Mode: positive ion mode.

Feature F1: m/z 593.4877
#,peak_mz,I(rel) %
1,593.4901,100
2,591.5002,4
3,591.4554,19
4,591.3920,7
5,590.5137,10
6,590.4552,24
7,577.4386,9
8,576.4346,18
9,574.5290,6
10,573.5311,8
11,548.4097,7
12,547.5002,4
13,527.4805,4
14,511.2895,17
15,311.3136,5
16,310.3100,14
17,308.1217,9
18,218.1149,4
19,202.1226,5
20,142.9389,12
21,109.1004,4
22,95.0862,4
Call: Tentative composition C38H66NaO3+. Another ion of the same compound would help confirm this. Observed at 13.6 min.

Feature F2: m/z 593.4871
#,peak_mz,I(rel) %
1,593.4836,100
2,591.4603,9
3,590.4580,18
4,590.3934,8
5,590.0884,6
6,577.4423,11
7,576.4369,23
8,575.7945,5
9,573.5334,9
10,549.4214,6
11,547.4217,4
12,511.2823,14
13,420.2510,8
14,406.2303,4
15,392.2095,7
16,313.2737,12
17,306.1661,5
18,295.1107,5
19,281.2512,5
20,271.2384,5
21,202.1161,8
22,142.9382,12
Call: Tentative composition C38H66NaO3+. Another ion of the same compound would help confirm this. Observed at 13.6 min.

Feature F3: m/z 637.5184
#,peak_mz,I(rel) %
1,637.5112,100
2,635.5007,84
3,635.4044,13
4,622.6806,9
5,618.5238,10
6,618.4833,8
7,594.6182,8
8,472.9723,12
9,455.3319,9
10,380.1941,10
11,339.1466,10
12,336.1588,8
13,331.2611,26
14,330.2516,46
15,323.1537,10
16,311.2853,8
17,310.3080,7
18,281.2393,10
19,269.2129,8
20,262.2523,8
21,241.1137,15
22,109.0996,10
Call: Tentative composition C40H70NaO4+. Another ion of the same compound would help confirm this. Observed at 13.7 min.

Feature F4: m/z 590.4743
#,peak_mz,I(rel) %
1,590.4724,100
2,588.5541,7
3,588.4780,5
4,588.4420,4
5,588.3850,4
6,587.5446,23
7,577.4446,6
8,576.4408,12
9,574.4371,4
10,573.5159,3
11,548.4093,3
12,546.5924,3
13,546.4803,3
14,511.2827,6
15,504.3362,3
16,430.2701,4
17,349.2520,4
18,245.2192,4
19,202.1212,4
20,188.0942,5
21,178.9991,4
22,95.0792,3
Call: Tentative composition C36H64NO5+. This scan alone may not settle the call. Observed at 13.7 min.

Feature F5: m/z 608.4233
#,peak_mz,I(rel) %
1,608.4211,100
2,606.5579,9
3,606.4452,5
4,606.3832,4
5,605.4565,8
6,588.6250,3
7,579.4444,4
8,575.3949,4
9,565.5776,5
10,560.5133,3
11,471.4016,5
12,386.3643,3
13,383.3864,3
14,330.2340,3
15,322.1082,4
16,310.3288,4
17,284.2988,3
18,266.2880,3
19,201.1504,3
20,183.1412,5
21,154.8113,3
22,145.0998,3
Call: By mass alone: 145.0998 C11H13+. No formula scored well. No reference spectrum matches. Observed at 13.8 min.

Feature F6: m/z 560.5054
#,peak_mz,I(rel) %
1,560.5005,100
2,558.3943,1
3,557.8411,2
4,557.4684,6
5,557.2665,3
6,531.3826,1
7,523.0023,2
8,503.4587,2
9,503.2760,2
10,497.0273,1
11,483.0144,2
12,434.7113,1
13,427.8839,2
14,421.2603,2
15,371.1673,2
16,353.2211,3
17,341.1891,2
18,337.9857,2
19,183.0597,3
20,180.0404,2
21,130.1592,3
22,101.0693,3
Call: Tentative composition C36H66NO3+. This scan alone may not settle the call. Observed at 13.9 min.

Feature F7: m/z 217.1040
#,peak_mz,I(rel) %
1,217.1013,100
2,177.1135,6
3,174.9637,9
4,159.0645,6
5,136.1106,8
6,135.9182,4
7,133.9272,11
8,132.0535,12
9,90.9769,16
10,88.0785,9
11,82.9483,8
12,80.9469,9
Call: Reads as inorganic or metal-containing ion. This scan alone may not settle the call. Observed at 13.9 min.

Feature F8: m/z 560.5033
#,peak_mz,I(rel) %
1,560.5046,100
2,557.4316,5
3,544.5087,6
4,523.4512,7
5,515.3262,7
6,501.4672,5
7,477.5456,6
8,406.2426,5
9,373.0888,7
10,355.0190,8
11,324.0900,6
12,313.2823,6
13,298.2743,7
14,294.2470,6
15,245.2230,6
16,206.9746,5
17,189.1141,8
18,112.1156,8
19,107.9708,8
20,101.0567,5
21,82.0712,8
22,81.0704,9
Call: Ion formula C36H66NO3+; adduct and structure open. This scan alone may not settle the call. Observed at 13.9 min.

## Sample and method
Sample origin: Mus musculus
Mass spectrometer: maXis
Preparation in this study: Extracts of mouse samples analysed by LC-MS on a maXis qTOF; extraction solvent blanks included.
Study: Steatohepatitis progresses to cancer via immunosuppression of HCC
Keywords: HCC, NAFLD, NASH
